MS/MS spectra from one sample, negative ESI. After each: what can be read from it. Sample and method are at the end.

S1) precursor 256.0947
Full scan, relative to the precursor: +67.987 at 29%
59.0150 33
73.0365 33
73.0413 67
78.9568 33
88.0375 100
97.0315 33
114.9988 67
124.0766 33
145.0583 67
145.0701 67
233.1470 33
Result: Best ion formula, uncertain: C10H14N3O5-. Another ion of the same compound would help confirm this. Observed at 424 s.

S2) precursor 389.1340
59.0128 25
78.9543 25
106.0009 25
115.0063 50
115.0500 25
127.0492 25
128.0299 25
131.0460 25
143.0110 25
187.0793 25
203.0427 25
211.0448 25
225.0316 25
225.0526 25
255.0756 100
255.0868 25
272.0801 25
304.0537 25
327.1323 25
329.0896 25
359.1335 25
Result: Fragments with one fitting formula: 115.0500 C4H7N2O2-, 59.0128 C2H3O2-. Observed at 424 s.

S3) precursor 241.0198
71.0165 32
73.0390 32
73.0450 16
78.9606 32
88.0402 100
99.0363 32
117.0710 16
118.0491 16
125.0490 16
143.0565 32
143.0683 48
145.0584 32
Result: Fragments with one fitting formula: 117.0710 C9H9-. The spectrum may be mixed. Observed at 425 s.

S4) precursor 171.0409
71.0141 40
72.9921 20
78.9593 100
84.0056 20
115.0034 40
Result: Best ion formula, uncertain: C6H7N2O4-. Some main peaks are unassigned, so the spectrum may be mixed. Observed at 426 s.

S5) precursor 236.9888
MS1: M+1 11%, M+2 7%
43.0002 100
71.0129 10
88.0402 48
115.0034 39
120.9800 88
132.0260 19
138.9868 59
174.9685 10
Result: Fragments with one fitting formula: 71.0129 C3H3O2-. Observed at 426 s.

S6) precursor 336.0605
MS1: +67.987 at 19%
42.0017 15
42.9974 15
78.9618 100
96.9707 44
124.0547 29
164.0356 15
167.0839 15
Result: Best ion formula, uncertain: C10H15N3O8P-. A better scan would help confirm this. Some main peaks are unassigned, so the spectrum may be mixed. Observed at 426 s.

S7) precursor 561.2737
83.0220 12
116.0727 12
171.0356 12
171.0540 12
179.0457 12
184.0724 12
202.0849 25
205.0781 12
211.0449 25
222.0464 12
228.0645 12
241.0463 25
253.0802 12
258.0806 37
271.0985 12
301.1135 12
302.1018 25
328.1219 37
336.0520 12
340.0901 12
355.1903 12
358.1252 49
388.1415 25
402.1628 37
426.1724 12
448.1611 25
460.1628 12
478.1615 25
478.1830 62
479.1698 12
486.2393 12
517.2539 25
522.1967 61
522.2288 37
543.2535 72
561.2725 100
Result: Losses from the precursor: C2H5NO2 to 486.2393. Fragments with one fitting formula: 116.0727 C5H10NO2-. Observed at 426 s.

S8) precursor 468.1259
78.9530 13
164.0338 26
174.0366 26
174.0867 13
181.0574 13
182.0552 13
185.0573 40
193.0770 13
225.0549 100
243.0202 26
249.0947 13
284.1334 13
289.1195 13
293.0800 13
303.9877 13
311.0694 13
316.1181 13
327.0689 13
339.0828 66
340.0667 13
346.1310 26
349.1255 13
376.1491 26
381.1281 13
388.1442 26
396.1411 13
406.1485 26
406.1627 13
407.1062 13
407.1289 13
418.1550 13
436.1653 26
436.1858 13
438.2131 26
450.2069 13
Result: Losses from the precursor: C5H7NO3 to 339.0828. Fragments with one fitting formula: 174.0867 C6H12N3O3-. Observed at 428 s.

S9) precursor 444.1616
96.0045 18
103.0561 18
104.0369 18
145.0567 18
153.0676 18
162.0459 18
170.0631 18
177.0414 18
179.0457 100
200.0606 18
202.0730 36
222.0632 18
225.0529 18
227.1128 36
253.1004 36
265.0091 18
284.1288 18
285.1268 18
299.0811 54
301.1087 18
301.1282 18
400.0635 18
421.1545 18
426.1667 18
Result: Ranked ion formulas (unconfirmed): C22H26N3O5S- 0.28. Fragments with one fitting formula: 103.0561 C8H7-. The spectrum may be mixed. Observed at 428 s.

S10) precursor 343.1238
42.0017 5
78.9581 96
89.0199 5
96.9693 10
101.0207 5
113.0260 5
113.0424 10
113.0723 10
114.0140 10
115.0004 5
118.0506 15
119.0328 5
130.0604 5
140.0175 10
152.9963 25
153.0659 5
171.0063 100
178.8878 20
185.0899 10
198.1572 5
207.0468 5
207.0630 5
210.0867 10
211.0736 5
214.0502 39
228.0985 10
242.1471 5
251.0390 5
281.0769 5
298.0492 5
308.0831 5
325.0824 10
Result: Fragments with one fitting formula: 118.0506 C4H8NO3-, 113.0723 C5H9N2O-. Observed at 429 s.

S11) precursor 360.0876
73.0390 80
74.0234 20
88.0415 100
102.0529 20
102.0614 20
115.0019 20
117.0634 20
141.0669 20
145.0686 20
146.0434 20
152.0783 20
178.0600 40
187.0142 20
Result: Fragments with one fitting formula: 88.0415 C3H6NO2-, 74.0234 C2H4NO2-. Often a marker: 74.0234 (glycinate); isomers are possible. Observed at 430 s.

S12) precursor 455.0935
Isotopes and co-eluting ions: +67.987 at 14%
78.9606 33
96.9679 100
199.0007 33
211.0348 33 C8H7N2O5-
213.0994 33
225.0529 33
233.0807 33
243.0203 100
284.1264 33
328.1220 33
Result: The ion is C17H20N4O9P-. A better scan would help confirm this. (p = 0.94). Observed at 430 s.

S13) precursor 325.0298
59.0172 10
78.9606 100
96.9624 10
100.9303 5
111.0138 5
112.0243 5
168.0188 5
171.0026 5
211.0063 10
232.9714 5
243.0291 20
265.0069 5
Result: Likely inorganic or metal-containing ion. (p = 0.80). Observed at 431 s.

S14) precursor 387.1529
59.0162 100
96.0060 50
128.0364 50 C5H6NO3-
130.0893 100
144.0465 50 C9H6NO-
145.0940 50
146.0451 50 C5H8NO4-
152.9929 50
154.0148 50 C6H4NO4-
170.0906 50
179.0439 50
180.0625 50 C4H10N3O5-
184.0724 100 C7H10N3O3-
209.0940 50 C10H13N2O3- loss of C5H10N2O5
211.0328 50
225.1035 50 C14H13N2O- loss of CH10N2O7
226.1525 50
228.0965 100
228.1156 50 C13H14N3O- loss of C2H9NO7
242.0641 50 C5H12N3O8- loss of C10H11N
267.0191 50
267.0328 50
280.8579 50
297.1233 50
324.1483 50
324.1609 50
Result: The ion is C15H23N4O8-. Another ion of the same compound would help confirm this. (p = 0.91). Observed at 431 s.

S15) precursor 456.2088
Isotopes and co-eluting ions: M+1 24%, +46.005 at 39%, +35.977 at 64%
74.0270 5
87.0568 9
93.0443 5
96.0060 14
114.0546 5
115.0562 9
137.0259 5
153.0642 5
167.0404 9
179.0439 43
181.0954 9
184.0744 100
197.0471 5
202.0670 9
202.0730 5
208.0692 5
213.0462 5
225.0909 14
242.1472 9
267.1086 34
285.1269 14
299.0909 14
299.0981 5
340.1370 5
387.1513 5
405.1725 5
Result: Fragments with one fitting formula: 115.0562 C9H7-, 87.0568 C3H7N2O-. Observed at 431 s.

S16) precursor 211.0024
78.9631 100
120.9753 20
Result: The ion is C5H8O7P-. A better scan would help confirm this. Some main peaks are unassigned, so the spectrum may be mixed. Observed at 432 s.

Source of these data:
Organism or sample type: Homo sapiens
Mass spectrometer: ABI Sciex 6600 TripleTOF
Material: Cultured cells
Genotype: circLARP2 knockout
Strain: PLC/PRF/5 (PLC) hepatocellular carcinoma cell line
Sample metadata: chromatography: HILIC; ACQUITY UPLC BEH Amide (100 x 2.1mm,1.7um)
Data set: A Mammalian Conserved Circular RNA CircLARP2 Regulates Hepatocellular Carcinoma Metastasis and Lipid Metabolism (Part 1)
